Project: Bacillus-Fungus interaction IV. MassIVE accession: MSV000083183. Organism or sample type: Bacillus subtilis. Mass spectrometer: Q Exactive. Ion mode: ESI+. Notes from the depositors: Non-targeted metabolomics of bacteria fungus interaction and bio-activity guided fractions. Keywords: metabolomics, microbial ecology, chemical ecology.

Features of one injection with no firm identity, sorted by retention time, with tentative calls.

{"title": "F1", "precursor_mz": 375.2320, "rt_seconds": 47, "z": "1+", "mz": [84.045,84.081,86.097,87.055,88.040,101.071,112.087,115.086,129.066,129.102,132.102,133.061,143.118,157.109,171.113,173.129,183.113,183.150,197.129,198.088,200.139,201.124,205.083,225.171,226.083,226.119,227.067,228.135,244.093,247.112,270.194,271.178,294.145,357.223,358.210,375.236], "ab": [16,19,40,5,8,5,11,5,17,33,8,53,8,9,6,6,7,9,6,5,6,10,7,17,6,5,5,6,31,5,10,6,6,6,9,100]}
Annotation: Fragments with one fitting formula: 173.129 C8H17N2O2+, 171.113 C8H15N2O2+, 143.118 C7H15N2O+, 132.102 C6H14NO2+, 129.102 C6H13N2O+, 129.066 C5H9N2O2+, 115.086 C5H11N2O+, 112.087 C5H10N3+, 101.071 C4H9N2O+, 88.040 C3H6NO2+, 87.055 C3H7N2O+, 86.097 C5H12N+, 84.081 C5H10N+, 84.045 C4H6NO+. Commonly read as 86.097 (leucine or isoleucine immonium), 84.081 (lysine or pipecolate immonium), 84.045 (glutamate or glutamine fragment), though other structures fit. Candidate ion formulas, none certain: C18H35N2O4S+ 0.45. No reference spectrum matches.

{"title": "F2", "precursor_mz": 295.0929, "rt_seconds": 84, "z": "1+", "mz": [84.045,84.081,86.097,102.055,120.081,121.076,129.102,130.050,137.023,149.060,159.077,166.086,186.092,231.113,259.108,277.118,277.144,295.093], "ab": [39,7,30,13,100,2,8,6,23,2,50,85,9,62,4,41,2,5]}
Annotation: Ion C13H15N2O6+, likely [M+H]+ of C13H14N2O6; structure open. A better scan would help confirm this. (p = 0.72).
Annotated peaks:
- 84.045: C4H6NO+
- 84.081: C5H10N+
- 102.055: C4H8NO2+
- 120.081: C8H10N+
- 130.050: C5H8NO3+
- 137.023: C7H5O3+
- 159.077: C6H11N2O3+
- 166.086: C9H12NO2+
- 186.092: C12H12NO+
- 295.093: precursor

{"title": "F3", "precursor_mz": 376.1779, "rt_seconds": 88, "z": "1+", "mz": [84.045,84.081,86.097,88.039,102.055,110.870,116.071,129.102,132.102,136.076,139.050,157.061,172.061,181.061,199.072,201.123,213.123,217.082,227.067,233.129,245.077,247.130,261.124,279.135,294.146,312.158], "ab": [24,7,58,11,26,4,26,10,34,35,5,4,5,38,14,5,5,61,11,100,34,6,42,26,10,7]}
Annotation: Fragments with one fitting formula: 139.050 C6H7N2O2+, 136.076 C8H10NO+, 132.102 C6H14NO2+, 129.102 C6H13N2O+, 116.071 C5H10NO2+, 102.055 C4H8NO2+, 88.039 C3H6NO2+, 86.097 C5H12N+, 84.081 C5H10N+, 84.045 C4H6NO+. Commonly read as 136.076 (tyrosine immonium), 86.097 (leucine or isoleucine immonium), 84.045 (glutamate or glutamine fragment), though other structures fit. No confident formula. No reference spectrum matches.

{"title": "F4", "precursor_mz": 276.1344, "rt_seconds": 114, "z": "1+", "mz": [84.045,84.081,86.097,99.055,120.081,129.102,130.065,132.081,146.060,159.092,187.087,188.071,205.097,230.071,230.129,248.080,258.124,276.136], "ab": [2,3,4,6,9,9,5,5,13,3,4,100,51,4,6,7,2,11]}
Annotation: [M+H]+ of C14H17N3O3; probably Alanyl-tryptophan, CC(N)C(=O)NC(Cc1c[nH]c2ccccc12)C(=O)O or a near isomer. (p = 0.72).
Annotated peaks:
- 86.097: C5H12N+
- 99.055: C4H7N2O+
- 120.081: C8H10N+
- 129.102: C6H13N2O+
- 130.065: C9H8N+
- 132.081: C9H10N+
- 146.060: C9H8NO+
- 188.071: C11H10NO2+
- 205.097: C11H13N2O2+
- 230.129: C13H16N3O+
- 276.136: precursor
Ranked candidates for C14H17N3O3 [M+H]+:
- Alanyl-tryptophan, CC(N)C(=O)NC(Cc1c[nH]c2ccccc12)C(=O)O, p=0.72
- other, p=0.28

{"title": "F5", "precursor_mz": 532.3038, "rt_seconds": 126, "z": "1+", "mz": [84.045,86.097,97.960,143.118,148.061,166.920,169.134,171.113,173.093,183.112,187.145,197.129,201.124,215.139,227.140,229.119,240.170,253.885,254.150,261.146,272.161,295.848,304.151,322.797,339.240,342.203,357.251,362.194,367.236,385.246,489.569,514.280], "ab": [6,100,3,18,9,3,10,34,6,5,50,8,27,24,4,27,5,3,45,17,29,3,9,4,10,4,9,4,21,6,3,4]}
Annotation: Fragments with one fitting formula: 173.093 C7H13N2O3+, 171.113 C8H15N2O2+, 169.134 C9H17N2O+, 148.061 C5H10NO4+, 143.118 C7H15N2O+, 86.097 C5H12N+, 84.045 C4H6NO+. Commonly read as 86.097 (leucine or isoleucine immonium), though other structures fit. No confident formula. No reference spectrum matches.

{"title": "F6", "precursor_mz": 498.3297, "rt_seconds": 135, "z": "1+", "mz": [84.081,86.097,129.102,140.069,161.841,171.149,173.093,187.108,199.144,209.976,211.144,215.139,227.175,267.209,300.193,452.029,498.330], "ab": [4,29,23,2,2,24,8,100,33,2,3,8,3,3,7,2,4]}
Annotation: Fragments with one fitting formula: 173.093 C7H13N2O3+, 171.149 C9H19N2O+, 129.102 C6H13N2O+, 86.097 C5H12N+. Commonly read as 86.097 (leucine or isoleucine immonium), though other structures fit. No confident formula. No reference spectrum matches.

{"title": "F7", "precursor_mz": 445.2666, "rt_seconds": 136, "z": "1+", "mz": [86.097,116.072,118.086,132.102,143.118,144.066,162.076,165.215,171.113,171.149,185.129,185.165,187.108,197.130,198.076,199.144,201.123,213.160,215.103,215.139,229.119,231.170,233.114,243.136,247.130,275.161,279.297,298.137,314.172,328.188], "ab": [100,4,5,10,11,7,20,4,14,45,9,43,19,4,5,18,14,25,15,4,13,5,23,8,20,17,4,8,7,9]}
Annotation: Tentative composition C20H37N4O7+. (p = 0.53).
Annotated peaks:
- 86.097: C5H12N+
- 118.086: C5H12NO2+
- 132.102: C6H14NO2+
- 143.118: C7H15N2O+
- 144.066: C6H10NO3+
- 162.076: C6H12NO4+
- 171.113: C8H15N2O2+
- 171.149: C9H19N2O+
- 185.129: C9H17N2O2+
- 185.165: C10H21N2O+
- 187.108: C8H15N2O3+
- 198.076: C9H12NO4+
- 199.144: C10H19N2O2+
- 201.123: C9H17N2O3+
- 213.160: C11H21N2O2+
- 215.103: C9H15N2O4+
- 215.139: C10H19N2O3+
- 229.119: C10H17N2O4+
- 231.170: C11H23N2O3+
- 233.114: C9H17N2O5+
- 247.130: C10H19N2O5+
- 275.161: C12H23N2O5+
- 314.172: C14H24N3O5+
Ranked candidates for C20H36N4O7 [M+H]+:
- CCC(C)C(NC(=O)C(NC(=O)C(N)C(C)C)C(C)C)C(=O)NC(CC(=O)O)C(=O)O, p=0.13
- other, p=0.87

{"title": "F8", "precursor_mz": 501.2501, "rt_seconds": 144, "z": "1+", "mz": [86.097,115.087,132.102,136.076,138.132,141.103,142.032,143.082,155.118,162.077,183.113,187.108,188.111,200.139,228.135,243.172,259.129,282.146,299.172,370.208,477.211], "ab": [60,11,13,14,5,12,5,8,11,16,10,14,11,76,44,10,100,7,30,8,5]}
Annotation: Fragments with one fitting formula: 162.077 C6H12NO4+, 155.118 C8H15N2O+, 143.082 C6H11N2O2+, 141.103 C7H13N2O+, 136.076 C8H10NO+, 132.102 C6H14NO2+, 115.087 C5H11N2O+, 86.097 C5H12N+. Commonly read as 86.097 (leucine or isoleucine immonium), though other structures fit. No confident formula. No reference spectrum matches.

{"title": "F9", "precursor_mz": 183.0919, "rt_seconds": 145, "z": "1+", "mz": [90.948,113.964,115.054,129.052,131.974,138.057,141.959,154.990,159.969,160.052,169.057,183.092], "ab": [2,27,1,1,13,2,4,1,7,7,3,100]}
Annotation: Tentative composition C12H11N2+. This ion alone may not settle the call.

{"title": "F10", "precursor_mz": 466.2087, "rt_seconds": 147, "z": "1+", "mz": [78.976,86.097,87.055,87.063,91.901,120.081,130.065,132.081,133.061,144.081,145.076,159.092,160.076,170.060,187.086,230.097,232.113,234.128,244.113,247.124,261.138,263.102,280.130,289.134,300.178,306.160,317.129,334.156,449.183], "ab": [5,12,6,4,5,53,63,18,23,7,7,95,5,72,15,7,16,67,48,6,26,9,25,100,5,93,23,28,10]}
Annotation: [M+H]+ of C24H27N5O5; probably NC(=O)CC(NC(=O)C(Cc1ccccc1)NC(=O)C(N)Cc1c[nH]c2ccccc12)C(=O)O or a near isomer. (p = 0.75).
Annotated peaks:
- 86.097: C5H12N+
- 87.055: C3H7N2O+
- 120.081: C8H10N+
- 130.065: C9H8N+
- 132.081: C9H10N+
- 133.061: C4H9N2O3+
- 144.081: C10H10N+
- 145.076: C9H9N2+
- 159.092: C10H11N2+
- 160.076: C10H10NO+
- 170.060: C11H8NO+
- 187.086: C11H11N2O+
- 230.097: C17H12N+
- 232.113: C17H14N+
- 234.128: C17H16N+
- 244.113: C18H14N+
- 247.124: C17H15N2+
- 263.102: C13H15N2O4+
- 280.130: C13H18N3O4+
- 289.134: C19H17N2O+
- 306.160: C19H20N3O+
- 317.129: C20H17N2O2+
- 334.156: C20H20N3O2+
- 449.183: C24H25N4O5+
Ranked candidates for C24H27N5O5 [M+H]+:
- NC(=O)CC(NC(=O)C(Cc1ccccc1)NC(=O)C(N)Cc1c[nH]c2ccccc12)C(=O)O, p=0.75
- other, p=0.25

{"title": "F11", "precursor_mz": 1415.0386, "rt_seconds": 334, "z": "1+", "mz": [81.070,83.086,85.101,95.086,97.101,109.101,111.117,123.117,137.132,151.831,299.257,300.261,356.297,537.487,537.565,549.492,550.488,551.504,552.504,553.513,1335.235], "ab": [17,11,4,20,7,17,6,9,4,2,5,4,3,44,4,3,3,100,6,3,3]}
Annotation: Fragments with one fitting formula: 123.117 C9H15+, 111.117 C8H15+, 109.101 C8H13+, 97.101 C7H13+, 95.086 C7H11+, 83.086 C6H11+, 81.070 C6H9+. No confident formula. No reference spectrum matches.

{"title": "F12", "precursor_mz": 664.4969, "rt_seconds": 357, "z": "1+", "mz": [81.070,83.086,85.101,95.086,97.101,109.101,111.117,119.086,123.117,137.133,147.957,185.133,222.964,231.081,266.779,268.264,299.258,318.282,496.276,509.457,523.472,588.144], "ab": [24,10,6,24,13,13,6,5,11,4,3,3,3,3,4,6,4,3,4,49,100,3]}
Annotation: Tentative composition C33H71NNaO10+. This ion alone may not settle the call. (p = 0.63).
Annotated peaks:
- 81.070: C6H9+
- 83.086: C6H11+
- 85.101: C6H13+
- 95.086: C7H11+
- 97.101: C7H13+
- 109.101: C8H13+
- 111.117: C8H15+
- 119.086: C9H11+
- 123.117: C9H15+
- 268.264: C17H34NO+
- 299.258: C18H35O3+

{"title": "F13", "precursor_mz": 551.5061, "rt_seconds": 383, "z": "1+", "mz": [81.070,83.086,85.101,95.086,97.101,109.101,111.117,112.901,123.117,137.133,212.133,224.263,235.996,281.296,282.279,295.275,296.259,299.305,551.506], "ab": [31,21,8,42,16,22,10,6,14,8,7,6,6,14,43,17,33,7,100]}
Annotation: Tentative composition C35H67O4+. (p = 0.52).
Annotated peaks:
- 81.070: C6H9+
- 83.086: C6H11+
- 85.101: C6H13+
- 95.086: C7H11+
- 97.101: C7H13+
- 109.101: C8H13+
- 111.117: C8H15+
- 123.117: C9H15+
- 137.133: C10H17+
- 551.506: precursor

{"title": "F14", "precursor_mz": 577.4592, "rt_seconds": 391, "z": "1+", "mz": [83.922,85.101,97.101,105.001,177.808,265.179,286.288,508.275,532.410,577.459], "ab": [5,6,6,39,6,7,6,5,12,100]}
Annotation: Fragments with one fitting formula: 97.101 C7H13+, 85.101 C6H13+. No confident formula. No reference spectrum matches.

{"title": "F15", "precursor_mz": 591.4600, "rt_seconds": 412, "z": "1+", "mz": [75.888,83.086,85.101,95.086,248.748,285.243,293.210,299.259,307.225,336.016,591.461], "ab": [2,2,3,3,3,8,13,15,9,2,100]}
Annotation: Fragments with one fitting formula: 95.086 C7H11+, 85.101 C6H13+, 83.086 C6H11+. Candidate ion formulas, none certain: C34H64NaO6+ 0.16. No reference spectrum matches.

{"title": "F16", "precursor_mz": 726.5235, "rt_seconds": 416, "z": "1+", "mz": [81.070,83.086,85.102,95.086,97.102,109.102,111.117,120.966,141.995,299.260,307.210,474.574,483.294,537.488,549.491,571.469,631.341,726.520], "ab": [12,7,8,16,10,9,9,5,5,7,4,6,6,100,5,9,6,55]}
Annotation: Fragments with one fitting formula: 111.117 C8H15+, 109.102 C8H13+, 97.102 C7H13+, 95.086 C7H11+, 85.102 C6H13+, 83.086 C6H11+, 81.070 C6H9+. No confident formula. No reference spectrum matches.
